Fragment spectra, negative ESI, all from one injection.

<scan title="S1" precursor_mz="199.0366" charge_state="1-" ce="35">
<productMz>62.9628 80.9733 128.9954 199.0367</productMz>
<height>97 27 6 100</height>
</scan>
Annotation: Ion formula probably C5H12O6P-. tR 309 s.

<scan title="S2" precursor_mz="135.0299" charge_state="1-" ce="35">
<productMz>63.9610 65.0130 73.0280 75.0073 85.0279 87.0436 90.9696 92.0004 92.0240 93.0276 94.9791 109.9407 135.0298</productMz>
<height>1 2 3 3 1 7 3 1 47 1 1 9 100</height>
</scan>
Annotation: Ion formula probably C4H7O5-. This ion alone may not settle the call. tR 287 s.

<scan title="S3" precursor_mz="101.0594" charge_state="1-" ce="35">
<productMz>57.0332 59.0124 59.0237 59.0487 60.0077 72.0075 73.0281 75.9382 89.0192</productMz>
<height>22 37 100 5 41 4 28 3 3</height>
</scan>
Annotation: Neutral losses: C2H4 to 73.0281, C3H6 to 59.0124. No formula scored well. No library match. tR 303 s.

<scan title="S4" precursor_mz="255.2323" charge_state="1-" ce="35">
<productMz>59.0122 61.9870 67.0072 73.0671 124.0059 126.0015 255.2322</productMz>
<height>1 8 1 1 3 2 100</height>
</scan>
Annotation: Ion formula probably C16H31O2-. tR 303 s.

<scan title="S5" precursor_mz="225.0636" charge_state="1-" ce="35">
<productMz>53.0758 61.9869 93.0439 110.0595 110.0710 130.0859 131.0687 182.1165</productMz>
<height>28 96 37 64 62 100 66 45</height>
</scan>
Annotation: The ion is C11H10N2NaO2-. This ion alone may not settle the call. Some main peaks are unassigned, so the spectrum may be mixed. tR 297 s.

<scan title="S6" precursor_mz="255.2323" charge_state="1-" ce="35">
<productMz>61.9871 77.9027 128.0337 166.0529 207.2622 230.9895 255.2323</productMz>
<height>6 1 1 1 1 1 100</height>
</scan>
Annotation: Ion formula probably C16H31O2-. tR 278 s.

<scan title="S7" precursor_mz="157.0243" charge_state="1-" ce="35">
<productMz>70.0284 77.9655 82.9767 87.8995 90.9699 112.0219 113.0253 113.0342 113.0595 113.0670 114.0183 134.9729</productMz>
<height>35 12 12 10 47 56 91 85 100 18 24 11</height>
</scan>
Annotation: Neutral losses: CO2 to 113.0342. No formula scored well. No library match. The spectrum may be mixed. tR 316 s.

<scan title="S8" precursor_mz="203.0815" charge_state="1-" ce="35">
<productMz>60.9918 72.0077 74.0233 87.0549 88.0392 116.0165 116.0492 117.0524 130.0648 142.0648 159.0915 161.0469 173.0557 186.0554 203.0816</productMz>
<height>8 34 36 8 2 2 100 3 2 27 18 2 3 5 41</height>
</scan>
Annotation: Ion formula probably C11H11N2O2-. This spectrum alone may not be enough to confirm it. tR 297 s.

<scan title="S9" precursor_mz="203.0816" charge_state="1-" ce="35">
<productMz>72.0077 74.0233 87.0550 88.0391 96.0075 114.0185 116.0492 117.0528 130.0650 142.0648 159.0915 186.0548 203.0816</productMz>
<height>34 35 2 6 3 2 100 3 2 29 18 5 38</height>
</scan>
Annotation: Ion formula probably C11H11N2O2-. This spectrum alone may not be enough to confirm it. tR 322 s.

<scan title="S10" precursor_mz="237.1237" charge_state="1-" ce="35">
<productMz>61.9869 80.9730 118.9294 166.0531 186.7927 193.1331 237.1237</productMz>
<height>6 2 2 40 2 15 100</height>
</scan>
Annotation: Ion formula probably C12H17N2O3-. This scan alone may not settle the call. tR 312 s.

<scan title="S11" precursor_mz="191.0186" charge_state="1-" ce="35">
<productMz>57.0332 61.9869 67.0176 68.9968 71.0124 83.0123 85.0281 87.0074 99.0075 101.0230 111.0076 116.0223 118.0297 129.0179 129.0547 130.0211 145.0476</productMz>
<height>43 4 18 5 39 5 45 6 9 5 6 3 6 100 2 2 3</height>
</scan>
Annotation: The ion is C6H7O7-. tR 284 s.

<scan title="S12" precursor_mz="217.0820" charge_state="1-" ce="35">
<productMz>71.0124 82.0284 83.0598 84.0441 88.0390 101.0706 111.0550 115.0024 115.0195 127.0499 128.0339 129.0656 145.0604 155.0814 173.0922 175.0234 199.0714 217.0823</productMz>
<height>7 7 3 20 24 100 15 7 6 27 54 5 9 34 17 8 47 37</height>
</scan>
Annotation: Ion formula probably C8H13N2O5-. This spectrum alone may not be enough to confirm it. tR 275 s.

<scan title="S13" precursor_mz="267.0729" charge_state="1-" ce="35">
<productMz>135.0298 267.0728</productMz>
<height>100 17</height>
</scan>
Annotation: Likely Inosine, O=c1nc[nH]c2c1ncn2C1OC(CO)C(O)C1O (C10H12N4O5, [M-H]-). tR 300 s.
Chance of each structure for C10H12N4O5 [M-H]-: Inosine, O=c1nc[nH]c2c1ncn2C1OC(CO)C(O)C1O (0.74); Allopurinol riboside, OCC1OC(n2ncc3c(O)ncnc32)C(O)C1O (0.06); none of these (0.20)
Assigned peaks: 135.0298 C4H7O5-; 267.0728 precursor

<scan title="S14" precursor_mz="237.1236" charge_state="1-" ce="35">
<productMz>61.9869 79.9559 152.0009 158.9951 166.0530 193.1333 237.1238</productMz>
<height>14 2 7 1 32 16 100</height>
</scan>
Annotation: Ion formula probably C12H17N2O3-. This scan alone may not settle the call. tR 287 s.

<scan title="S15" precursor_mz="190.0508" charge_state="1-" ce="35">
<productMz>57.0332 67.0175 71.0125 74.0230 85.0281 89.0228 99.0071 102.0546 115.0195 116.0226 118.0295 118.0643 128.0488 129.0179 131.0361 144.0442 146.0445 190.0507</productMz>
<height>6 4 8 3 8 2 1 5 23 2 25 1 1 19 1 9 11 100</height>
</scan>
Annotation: Ion formula probably C10H8NO3-. tR 275 s.

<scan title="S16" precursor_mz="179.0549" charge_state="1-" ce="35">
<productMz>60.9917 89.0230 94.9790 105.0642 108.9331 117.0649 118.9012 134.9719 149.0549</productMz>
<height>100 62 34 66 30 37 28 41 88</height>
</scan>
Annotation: Ion formula probably C6H11O6-. This ion alone may not settle the call. Some main peaks are unassigned, so the spectrum may be mixed. The spectrum may be mixed. tR 278 s.

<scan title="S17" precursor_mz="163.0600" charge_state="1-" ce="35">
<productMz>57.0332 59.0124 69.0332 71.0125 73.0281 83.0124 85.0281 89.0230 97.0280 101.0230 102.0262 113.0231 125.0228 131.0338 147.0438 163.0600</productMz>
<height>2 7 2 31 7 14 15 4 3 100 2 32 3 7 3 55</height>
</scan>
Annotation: The ion is C6H11O5-. tR 319 s.

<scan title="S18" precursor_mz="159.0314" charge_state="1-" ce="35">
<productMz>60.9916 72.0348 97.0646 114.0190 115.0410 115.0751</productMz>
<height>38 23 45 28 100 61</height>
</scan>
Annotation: Neutral losses: CO2 to 115.0410. No formula scored well. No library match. The spectrum may be mixed. tR 325 s.

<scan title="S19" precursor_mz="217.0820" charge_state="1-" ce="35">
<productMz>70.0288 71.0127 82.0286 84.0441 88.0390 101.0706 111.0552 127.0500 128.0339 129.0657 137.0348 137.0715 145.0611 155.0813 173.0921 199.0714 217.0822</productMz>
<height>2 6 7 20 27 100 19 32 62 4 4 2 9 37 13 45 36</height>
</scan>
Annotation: Neutral losses: H2O to 199.0714, CO2 to 173.0921, C5H7NO3 to 88.0390. Fragments with one fitting formula: 145.0611 C5H9N2O3-. No formula scored well. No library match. tR 300 s.

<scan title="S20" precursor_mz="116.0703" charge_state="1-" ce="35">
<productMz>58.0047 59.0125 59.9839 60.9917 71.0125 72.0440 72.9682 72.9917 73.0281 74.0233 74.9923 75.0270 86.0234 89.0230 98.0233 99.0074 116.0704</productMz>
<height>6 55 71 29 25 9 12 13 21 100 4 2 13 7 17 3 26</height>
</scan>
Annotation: Neutral losses: C3H6 to 74.0233, C2H7N to 71.0125. No formula scored well. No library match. tR 294 s.

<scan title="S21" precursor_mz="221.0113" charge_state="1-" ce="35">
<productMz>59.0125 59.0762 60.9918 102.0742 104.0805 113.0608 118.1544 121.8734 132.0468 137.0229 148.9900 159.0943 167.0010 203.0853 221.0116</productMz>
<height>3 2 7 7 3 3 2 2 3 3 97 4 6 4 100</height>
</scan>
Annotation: Reads as metal adduct ion. tR 275 s.

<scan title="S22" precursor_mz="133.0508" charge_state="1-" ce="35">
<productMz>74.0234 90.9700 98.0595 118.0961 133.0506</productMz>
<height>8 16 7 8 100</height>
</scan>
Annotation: Ion formula probably C5H9O4-. tR 319 s.

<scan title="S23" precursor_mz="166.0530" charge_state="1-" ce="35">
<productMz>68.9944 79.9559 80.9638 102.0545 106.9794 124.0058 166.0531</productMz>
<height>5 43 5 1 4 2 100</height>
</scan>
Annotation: Reads as inorganic or metal-containing ion. This scan alone may not settle the call. tR 272 s.

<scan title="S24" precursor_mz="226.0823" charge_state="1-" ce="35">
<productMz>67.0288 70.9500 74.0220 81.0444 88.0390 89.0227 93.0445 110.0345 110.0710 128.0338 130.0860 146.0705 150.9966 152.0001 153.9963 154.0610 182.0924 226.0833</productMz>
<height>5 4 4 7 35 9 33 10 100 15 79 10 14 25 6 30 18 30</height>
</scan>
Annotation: C9H12N3O4-; most likely C9H13N3O4 as [M-H]-. No structure assigned. tR 272 s.

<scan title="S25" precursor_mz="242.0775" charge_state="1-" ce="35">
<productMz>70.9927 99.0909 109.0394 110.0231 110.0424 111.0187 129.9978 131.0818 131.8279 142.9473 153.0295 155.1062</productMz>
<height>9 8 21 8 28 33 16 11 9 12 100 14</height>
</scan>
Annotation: C9H12N3O5-; most likely C9H13N3O5 as [M-H]-. No structure assigned. tR 316 s.

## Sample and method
Organism: Mus musculus
MS platform: Thermo Q Exactive Orbitrap
Sample: health: normal pregnancy (euglycemic); treatment: 13C-glucose infusion of dam for 3 hours; genotype: wild type dam; time: embryonic day 15; material: fetal brain; chromatography: HILIC; SeQuant ZIC-HILIC (150 x 2.1mm,5um)
Data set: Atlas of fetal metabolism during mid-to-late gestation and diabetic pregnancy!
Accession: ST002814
